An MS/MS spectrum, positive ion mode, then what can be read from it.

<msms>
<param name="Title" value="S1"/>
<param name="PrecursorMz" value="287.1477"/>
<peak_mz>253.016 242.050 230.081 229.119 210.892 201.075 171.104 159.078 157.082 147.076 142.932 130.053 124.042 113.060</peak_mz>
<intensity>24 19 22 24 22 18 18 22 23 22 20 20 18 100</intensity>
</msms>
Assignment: Ion formula probably C14H23O6+. This ion alone may not settle the call. Much of the strong signal is not assigned to this ion. Observed at 0.9 min.

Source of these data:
Sample origin: Homo sapiens
Mass spectrometer: maXis
Material: skin swab, lower back
Time: Week 4
Clinical group: healthy
Method: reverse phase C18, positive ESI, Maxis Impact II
Title: Lululemon clothes study
Keywords: clothes, beauty
